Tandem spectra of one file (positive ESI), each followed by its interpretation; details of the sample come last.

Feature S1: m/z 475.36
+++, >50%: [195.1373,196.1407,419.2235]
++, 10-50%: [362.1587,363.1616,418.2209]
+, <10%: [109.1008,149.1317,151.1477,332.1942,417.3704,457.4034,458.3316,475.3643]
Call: Ion formula probably C29H48NO4+. What was isolated is the M+1 isotope of that ion. Eluted at 26.9 min.

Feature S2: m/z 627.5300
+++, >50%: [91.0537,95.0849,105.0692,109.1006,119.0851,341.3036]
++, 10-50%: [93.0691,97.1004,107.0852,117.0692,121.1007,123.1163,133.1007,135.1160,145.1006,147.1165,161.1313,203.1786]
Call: Small ions: 161.1313 C12H17+, 147.1165 C11H15+, 145.1006 C11H13+, 135.1160 C10H15+, 133.1007 C10H13+, 123.1163 C9H15+, 121.1007 C9H13+, 119.0851 C9H11+, 117.0692 C9H9+, 109.1006 C8H13+, 107.0852 C8H11+, 105.0692 C8H9+, 97.1004 C7H13+, 95.0849 C7H11+, 93.0691 C7H9+, 91.0537 C7H7+. Possible markers: 91.0537 (benzyl or tropylium). Formula: undetermined. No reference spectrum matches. Eluted at 26.8 min.

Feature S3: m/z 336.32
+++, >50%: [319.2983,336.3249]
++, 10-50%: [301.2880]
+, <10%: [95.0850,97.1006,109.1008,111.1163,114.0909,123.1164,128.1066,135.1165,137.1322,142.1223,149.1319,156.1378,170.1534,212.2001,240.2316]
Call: Small ions: 135.1165 C10H15+, 128.1066 C7H14NO+, 123.1164 C9H15+, 114.0909 C6H12NO+, 111.1163 C8H15+, 109.1008 C8H13+, 97.1006 C7H13+, 95.0850 C7H11+. Formula: undetermined. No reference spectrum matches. Eluted at 24.7 min.

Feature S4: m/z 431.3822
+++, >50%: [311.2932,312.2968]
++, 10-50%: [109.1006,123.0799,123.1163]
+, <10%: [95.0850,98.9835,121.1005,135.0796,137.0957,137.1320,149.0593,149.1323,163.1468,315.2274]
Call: Small ions: 149.1323 C11H17+, 137.1320 C10H17+, 123.1163 C9H15+, 109.1006 C8H13+, 95.0850 C7H11+. Formula: undetermined. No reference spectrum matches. Eluted at 26.6 min.

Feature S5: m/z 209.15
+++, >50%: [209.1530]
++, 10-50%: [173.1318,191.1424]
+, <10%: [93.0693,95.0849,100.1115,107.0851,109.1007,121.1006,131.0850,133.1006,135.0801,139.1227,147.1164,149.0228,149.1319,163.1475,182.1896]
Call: Small ions: 139.1227 C8H15N2+, 135.0801 C9H11O+, 133.1006 C10H13+, 100.1115 C6H14N+. Formula: undetermined. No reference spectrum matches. Eluted at 26.7 min.

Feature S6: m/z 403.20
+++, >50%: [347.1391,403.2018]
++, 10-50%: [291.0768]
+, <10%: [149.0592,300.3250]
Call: Formula: undetermined. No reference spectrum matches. Eluted at 26.8 min.

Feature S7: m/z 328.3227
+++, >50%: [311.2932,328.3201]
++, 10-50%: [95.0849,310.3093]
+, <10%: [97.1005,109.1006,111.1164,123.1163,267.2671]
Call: Small ions: 123.1163 C9H15+, 109.1006 C8H13+, 97.1005 C7H13+, 95.0849 C7H11+. Formula: undetermined. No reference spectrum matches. Eluted at 26.3 min.

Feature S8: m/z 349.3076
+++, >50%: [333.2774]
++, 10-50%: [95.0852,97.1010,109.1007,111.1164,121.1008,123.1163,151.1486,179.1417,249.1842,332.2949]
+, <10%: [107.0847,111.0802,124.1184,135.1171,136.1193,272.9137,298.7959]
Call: Small ions: 135.1171 C10H15+, 123.1163 C9H15+, 121.1008 C9H13+, 111.1164 C8H15+, 111.0802 C7H11O+, 109.1007 C8H13+, 107.0847 C8H11+, 97.1010 C7H13+, 95.0852 C7H11+. Formula: undetermined. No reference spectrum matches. Eluted at 25.6 min.

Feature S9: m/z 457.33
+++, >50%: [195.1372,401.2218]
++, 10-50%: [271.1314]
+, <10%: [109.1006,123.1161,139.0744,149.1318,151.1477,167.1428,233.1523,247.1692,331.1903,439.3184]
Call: Small ions: 151.1477 C11H19+, 149.1318 C11H17+, 109.1006 C8H13+. Formula: undetermined. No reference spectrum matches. Eluted at 27.0 min.

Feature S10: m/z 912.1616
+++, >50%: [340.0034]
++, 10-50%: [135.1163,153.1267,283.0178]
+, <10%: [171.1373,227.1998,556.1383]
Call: Small ions: 171.1373 C10H19O2+, 153.1267 C10H17O+, 135.1163 C10H15+. Formula: undetermined. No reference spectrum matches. Eluted at 25.0 min.

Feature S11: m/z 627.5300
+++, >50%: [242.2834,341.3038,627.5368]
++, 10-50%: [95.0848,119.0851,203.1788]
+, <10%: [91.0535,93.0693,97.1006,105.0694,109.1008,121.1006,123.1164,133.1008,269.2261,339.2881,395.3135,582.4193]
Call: Small ions: 133.1008 C10H13+, 123.1164 C9H15+, 121.1006 C9H13+, 119.0851 C9H11+, 109.1008 C8H13+, 105.0694 C8H9+, 97.1006 C7H13+, 95.0848 C7H11+, 93.0693 C7H9+, 91.0535 C7H7+. Formula: undetermined. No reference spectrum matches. Eluted at 25.8 min.

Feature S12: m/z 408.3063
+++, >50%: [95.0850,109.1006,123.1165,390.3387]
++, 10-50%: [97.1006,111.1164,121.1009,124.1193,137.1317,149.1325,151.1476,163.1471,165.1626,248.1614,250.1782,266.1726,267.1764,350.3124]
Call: Small ions: 165.1626 C12H21+, 163.1471 C12H19+, 151.1476 C11H19+, 149.1325 C11H17+, 137.1317 C10H17+, 123.1165 C9H15+, 121.1009 C9H13+, 111.1164 C8H15+, 109.1006 C8H13+, 97.1006 C7H13+, 95.0850 C7H11+. Formula: undetermined. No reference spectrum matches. Eluted at 25.7 min.

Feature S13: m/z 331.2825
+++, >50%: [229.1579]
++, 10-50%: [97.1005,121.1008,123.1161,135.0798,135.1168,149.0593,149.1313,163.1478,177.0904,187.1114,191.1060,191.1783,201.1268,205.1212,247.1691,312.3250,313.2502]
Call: Small ions: 123.1161 C9H15+, 121.1008 C9H13+, 97.1005 C7H13+. Formula: undetermined. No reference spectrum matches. Eluted at 25.6 min.

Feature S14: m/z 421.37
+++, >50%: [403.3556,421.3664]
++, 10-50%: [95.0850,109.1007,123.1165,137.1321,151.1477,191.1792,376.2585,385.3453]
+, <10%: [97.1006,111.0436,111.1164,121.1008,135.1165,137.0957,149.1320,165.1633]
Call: Small ions: 165.1633 C12H21+, 151.1477 C11H19+, 149.1320 C11H17+, 137.1321 C10H17+, 137.0957 C9H13O+, 135.1165 C10H15+, 123.1165 C9H15+, 121.1008 C9H13+, 111.1164 C8H15+, 111.0436 C6H7O2+, 109.1007 C8H13+, 97.1006 C7H13+, 95.0850 C7H11+. Formula: undetermined. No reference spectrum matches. Eluted at 24.5 min.

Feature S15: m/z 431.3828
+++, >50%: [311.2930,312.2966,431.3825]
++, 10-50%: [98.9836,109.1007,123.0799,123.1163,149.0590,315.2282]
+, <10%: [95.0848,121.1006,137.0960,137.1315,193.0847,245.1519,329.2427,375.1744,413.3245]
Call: Small ions: 137.1315 C10H17+, 137.0960 C9H13O+, 123.1163 C9H15+, 123.0799 C8H11O+, 121.1006 C9H13+, 109.1007 C8H13+, 95.0848 C7H11+. Formula: undetermined. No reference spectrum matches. Eluted at 25.3 min.

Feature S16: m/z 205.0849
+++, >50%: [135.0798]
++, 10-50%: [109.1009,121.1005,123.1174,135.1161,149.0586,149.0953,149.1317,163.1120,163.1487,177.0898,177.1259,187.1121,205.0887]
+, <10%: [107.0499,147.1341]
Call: Small ions: 109.1009 C8H13+. Formula: undetermined. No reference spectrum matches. Eluted at 27.0 min.

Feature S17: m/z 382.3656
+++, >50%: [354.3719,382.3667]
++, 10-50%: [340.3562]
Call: Formula: undetermined. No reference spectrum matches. Eluted at 26.7 min.

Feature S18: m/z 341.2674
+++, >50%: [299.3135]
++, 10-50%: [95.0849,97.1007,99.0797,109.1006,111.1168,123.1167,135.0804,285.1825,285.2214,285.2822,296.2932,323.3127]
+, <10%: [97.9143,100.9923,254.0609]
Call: Small ions: 135.0804 C9H11O+, 123.1167 C9H15+, 111.1168 C8H15+, 109.1006 C8H13+, 97.1007 C7H13+, 95.0849 C7H11+. Formula: undetermined. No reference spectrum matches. Eluted at 25.7 min.

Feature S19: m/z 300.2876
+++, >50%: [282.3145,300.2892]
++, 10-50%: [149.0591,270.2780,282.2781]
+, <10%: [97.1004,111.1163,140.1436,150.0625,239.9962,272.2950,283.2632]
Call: Small ions: 111.1163 C8H15+, 97.1004 C7H13+. Formula: undetermined. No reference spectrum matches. Eluted at 24.2 min.

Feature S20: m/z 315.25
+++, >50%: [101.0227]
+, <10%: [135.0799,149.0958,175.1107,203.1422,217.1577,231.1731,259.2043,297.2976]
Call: Small ions: 101.0227 C4H5O3+. Formula: undetermined. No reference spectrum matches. Eluted at 26.2 min.

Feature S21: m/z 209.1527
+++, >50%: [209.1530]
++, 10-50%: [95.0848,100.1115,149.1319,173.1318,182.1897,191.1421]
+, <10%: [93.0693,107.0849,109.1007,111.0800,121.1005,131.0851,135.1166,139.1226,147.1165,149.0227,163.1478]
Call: Small ions: 163.1478 C12H19+, 149.1319 C11H17+, 147.1165 C11H15+, 139.1226 C8H15N2+, 135.1166 C10H15+, 121.1005 C9H13+, 111.0800 C7H11O+, 109.1007 C8H13+, 107.0849 C8H11+, 100.1115 C6H14N+, 95.0848 C7H11+, 93.0693 C7H9+. Formula: undetermined. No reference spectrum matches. Eluted at 24.1 min.

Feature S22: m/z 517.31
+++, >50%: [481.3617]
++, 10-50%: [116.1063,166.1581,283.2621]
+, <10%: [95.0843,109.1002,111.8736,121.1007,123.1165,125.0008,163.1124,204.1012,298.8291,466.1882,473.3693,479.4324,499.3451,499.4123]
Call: Small ions: 166.1581 C11H20N+, 123.1165 C9H15+, 121.1007 C9H13+, 109.1002 C8H13+. Formula: undetermined. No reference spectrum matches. Eluted at 24.2 min.

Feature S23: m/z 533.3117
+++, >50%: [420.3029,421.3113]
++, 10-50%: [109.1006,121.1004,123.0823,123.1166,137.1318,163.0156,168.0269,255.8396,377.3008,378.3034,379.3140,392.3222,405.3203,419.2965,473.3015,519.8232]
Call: Small ions: 137.1318 C10H17+, 123.1166 C9H15+, 121.1004 C9H13+, 109.1006 C8H13+. Formula: undetermined. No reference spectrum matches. Eluted at 23.9 min.

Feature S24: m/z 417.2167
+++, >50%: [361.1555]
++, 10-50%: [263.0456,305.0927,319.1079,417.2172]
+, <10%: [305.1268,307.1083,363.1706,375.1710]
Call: Formula: undetermined. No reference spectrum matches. Eluted at 26.5 min.

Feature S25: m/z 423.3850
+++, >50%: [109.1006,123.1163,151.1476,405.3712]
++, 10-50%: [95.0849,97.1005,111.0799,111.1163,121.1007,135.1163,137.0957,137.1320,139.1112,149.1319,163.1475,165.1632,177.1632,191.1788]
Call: Small ions: 165.1632 C12H21+, 163.1475 C12H19+, 151.1476 C11H19+, 149.1319 C11H17+, 139.1112 C9H15O+, 137.1320 C10H17+, 137.0957 C9H13O+, 135.1163 C10H15+, 123.1163 C9H15+, 121.1007 C9H13+, 111.1163 C8H15+, 109.1006 C8H13+, 97.1005 C7H13+, 95.0849 C7H11+. Formula: undetermined. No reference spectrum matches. Eluted at 26.3 min.

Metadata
Source: Homo sapiens
Mass spectrometer: LTQ Orbitrap Velos
Time: 24 h
Extract: MPLEx chloroform phase (lipids)
Method: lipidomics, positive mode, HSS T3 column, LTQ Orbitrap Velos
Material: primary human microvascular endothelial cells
Treatment: mock infection
Data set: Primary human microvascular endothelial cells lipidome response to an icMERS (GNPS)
Tags: omics, lipidomics, MERS-CoV
Accession: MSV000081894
